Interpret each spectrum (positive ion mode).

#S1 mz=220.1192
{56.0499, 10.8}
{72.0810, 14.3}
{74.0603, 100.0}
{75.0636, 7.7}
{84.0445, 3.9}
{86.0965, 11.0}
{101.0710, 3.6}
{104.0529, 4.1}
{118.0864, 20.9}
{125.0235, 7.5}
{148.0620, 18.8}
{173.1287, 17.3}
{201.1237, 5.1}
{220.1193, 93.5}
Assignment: [M+H]+ of C10H13N5O; best candidate, uncertain: Zeatin, CC(=CCNc1nc[nH]c2ncnc1-2)CO. (p = 0.63). Retention 0.4 min.
Peak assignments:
  220.1193 C10H14N5O+ precursor
  148.0620 C6H6N5+
  74.0603 C3H8NO+
  72.0810 C4H10N+
  56.0499 C3H6N+
Structure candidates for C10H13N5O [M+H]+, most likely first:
  Zeatin, CC(=CCNc1nc[nH]c2ncnc1-2)CO 0.63
  1-(7H-purin-6-yl)piperidin-4-ol, OC1CCN(c2ncnc3nc[nH]c23)CC1 0.04
  none of these 0.33

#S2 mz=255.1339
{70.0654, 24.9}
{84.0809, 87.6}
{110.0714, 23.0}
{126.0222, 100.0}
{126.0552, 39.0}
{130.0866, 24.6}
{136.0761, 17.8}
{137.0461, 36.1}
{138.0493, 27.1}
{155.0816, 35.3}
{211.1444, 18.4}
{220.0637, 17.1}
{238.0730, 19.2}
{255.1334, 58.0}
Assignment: Best ion formula, uncertain: C12H19N2O4+. (p = 0.80). Retention 0.4 min.
Peak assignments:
  255.1334 C12H19N2O4+ precursor
  211.1444 C11H19N2O2+
  155.0816 C7H11N2O2+
  136.0761 C8H10NO+
  130.0866 C6H12NO2+
  126.0552 C6H8NO2+
  84.0809 C5H10N+
  70.0654 C4H8N+
Structure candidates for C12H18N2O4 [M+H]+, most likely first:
  Pyridosine, Cc1cc(=O)c(O)cn1CCCCC(N)C(=O)O 0.07
  Furosine, NC(CCCCNCC(=O)c1ccco1)C(=O)O 0.03
  none of these 0.90

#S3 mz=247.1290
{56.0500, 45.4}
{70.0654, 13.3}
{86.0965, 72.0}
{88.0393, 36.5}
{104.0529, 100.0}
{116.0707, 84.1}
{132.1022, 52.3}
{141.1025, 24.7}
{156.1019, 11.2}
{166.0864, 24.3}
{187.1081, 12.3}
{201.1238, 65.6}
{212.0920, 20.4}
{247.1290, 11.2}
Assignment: The ion is C10H19N2O5+. Class: Carboxylic acids and derivatives. (p = 1.00). Retention 0.6 min.
Peak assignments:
  247.1290 C10H19N2O5+ precursor
  212.0920 C10H14NO4+
  201.1238 C9H17N2O3+
  187.1081 C8H15N2O3+
  166.0864 C9H12NO2+
  156.1019 C8H14NO2+
  141.1025 C7H13N2O+
  132.1022 C6H14NO2+
  116.0707 C5H10NO2+
  88.0393 C3H6NO2+
  86.0965 C5H12N+
  70.0654 C4H8N+
  56.0500 C3H6N+

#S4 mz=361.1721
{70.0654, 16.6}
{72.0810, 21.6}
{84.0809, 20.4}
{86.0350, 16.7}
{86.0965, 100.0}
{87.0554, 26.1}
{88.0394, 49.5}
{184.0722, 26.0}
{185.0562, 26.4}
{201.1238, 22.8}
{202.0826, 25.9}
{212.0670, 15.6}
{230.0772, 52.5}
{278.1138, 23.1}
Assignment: C14H25N4O7+; most likely C14H24N4O7 as [M+H]+. No structure assigned. Class: Polypeptides. (p = 0.97). Retention 0.7 min.
Peak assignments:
  278.1138 C13H16N3O4+
  230.0772 C8H12N3O5+
  212.0670 C8H10N3O4+
  202.0826 C7H12N3O4+
  201.1238 C9H17N2O3+
  185.0562 C7H9N2O4+
  184.0722 C7H10N3O3+
  88.0394 C3H6NO2+
  87.0554 C3H7N2O+
  86.0965 C5H12N+
  84.0809 C5H10N+
  72.0810 C4H10N+
  70.0654 C4H8N+
Structure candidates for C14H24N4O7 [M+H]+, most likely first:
  Asn-Asp-Ile, CCC(C)C(NC(=O)C(CC(=O)O)NC(=O)C(N)CC(N)=O)C(=O)O 0.30
  Asn-Asp-Leu, CC(C)CC(NC(=O)C(CC(=O)O)NC(=O)C(N)CC(N)=O)C(=O)O 0.03
  none of these 0.67

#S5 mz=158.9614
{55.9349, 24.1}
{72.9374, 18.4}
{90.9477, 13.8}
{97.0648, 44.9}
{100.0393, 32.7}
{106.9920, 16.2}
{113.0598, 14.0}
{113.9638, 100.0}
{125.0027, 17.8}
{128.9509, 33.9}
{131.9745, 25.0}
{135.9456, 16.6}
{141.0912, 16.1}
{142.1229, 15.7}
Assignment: Reads as inorganic or metal-containing ion. (p = 0.80). Retention 0.7 min.

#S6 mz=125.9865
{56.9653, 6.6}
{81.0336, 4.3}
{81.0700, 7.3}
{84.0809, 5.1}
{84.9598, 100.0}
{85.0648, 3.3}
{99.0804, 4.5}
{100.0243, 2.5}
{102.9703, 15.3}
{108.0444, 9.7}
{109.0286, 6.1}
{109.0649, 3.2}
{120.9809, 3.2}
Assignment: Probably not a sample metabolite as such: calcium adduct ion, CaC3H4NO2+. (p = 0.65). Retention 0.8 min.

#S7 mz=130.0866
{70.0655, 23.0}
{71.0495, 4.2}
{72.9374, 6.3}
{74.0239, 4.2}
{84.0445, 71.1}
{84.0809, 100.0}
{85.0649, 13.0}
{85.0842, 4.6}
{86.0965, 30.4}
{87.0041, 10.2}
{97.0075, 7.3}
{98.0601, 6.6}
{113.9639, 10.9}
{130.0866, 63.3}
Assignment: C6H12NO2+; most likely C6H11NO2 as [M+H]+. No structure assigned. (p = 0.80). Retention 0.8 min.
Peak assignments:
  130.0866 C6H12NO2+ precursor
  98.0601 C5H8NO+
  86.0965 C5H12N+
  85.0649 C5H9O+
  84.0809 C5H10N+
  84.0445 C4H6NO+
  74.0239 C2H4NO2+
  71.0495 C4H7O+
  70.0655 C4H8N+

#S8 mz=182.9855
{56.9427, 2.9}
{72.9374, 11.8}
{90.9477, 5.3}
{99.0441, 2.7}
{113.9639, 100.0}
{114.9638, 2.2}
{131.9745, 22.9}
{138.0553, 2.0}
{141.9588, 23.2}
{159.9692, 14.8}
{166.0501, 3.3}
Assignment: Reads as inorganic or metal-containing ion. (p = 0.80). Retention 0.9 min.

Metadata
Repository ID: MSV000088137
